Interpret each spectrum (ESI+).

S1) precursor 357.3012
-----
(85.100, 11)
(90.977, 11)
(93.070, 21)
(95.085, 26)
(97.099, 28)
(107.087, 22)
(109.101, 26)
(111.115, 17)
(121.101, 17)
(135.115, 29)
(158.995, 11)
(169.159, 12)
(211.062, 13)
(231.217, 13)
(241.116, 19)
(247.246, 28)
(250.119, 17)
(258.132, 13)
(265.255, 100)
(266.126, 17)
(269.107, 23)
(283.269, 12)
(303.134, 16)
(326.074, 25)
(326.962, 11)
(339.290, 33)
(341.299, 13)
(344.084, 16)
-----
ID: Composition C21H41O4+; not identified further. RT = 474 s

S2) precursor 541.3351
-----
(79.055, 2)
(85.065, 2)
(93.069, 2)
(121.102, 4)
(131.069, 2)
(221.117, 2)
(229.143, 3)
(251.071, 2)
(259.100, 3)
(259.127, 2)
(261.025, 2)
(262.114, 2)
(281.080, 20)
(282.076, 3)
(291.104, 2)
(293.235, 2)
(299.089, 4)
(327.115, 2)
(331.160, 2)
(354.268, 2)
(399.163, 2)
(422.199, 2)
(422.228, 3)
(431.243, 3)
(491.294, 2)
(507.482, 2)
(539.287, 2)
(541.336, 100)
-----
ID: By mass alone: 121.102 C9H13+, 85.065 C5H9O+, 79.055 C6H7+. No confident formula. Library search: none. RT = 474 s

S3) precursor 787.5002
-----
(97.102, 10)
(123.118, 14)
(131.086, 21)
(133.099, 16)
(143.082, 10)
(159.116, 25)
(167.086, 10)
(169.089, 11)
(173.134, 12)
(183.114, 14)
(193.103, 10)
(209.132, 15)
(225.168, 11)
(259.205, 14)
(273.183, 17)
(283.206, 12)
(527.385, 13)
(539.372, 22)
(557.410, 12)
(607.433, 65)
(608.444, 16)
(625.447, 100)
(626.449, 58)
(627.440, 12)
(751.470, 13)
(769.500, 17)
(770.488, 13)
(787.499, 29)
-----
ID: Precursor loses C6H10O5 to 625.447. By mass alone: 143.082 C6H11N2O2+, 131.086 C10H11+. No confident formula. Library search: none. RT = 475 s

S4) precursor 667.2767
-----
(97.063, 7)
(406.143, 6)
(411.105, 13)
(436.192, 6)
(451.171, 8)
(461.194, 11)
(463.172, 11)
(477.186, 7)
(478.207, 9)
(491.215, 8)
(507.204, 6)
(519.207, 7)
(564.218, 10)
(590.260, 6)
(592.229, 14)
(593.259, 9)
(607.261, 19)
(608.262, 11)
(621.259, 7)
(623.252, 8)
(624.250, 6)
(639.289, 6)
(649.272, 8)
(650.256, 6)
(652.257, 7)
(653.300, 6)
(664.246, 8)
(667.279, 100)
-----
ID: Tentative composition C37H39N4O8+. This scan alone may not settle the call. (p = 0.86). RT = 477 s.
Fragment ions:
m/z 667.279 precursor
m/z 623.252 C35H35N4O7+ (C2H4O lost)
m/z 608.262 C35H36N4O6+•
m/z 564.218 C36H28N4O3+•
m/z 519.207 C36H27N2O2+
m/z 491.215 C23H31N4O8+
m/z 478.207 C22H30N4O8+•
m/z 477.186 C35H25O2+
m/z 461.194 C23H29N2O8+
m/z 436.192 C29H26NO3+
m/z 411.105 C20H17N3O7+•

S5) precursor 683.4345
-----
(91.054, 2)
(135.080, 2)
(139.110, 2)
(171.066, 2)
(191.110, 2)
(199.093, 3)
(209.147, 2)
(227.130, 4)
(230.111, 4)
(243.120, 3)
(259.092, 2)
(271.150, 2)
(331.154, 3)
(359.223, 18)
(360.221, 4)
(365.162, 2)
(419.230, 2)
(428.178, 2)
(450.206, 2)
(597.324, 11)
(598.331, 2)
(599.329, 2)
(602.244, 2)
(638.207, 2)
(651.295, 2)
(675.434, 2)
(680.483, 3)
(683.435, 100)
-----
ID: Tentative composition C37H63O11+. This scan alone may not settle the call. RT = 478 s

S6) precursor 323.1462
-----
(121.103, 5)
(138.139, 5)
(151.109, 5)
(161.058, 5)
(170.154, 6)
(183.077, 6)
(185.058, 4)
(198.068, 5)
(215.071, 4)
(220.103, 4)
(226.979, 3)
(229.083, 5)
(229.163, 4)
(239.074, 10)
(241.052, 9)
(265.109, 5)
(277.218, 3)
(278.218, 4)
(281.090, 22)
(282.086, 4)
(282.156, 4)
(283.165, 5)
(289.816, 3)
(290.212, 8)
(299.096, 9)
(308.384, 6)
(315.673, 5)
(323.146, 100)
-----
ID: Tentative composition C15H24NaO6+. The call may need more than this one scan. RT = 478 s

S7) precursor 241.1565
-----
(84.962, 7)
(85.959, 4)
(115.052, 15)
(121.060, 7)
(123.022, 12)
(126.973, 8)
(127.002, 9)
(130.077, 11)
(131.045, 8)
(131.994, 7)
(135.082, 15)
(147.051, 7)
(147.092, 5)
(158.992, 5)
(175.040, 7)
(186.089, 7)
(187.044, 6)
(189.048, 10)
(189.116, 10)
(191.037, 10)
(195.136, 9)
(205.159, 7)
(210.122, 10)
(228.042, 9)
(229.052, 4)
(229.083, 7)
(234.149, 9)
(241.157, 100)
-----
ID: Composition C15H22NaO+; not identified further. Another ion of the same compound would help confirm this. RT = 481 s

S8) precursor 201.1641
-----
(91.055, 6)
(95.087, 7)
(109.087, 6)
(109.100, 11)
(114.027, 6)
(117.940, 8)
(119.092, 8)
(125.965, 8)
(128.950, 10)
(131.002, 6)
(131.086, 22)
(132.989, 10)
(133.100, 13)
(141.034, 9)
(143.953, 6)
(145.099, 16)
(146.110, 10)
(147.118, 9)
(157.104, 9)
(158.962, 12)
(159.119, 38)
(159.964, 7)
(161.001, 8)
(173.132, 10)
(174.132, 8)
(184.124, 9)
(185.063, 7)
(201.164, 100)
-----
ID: Tentative composition C15H21+. RT = 486 s

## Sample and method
Organism or sample type: Citrus sinensis
Acquired on: maXis 4G
Preparation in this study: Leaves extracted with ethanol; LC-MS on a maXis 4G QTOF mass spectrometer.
Method: maXis 4G LC-MS
Material: leaf
Extract: ethanol
Study: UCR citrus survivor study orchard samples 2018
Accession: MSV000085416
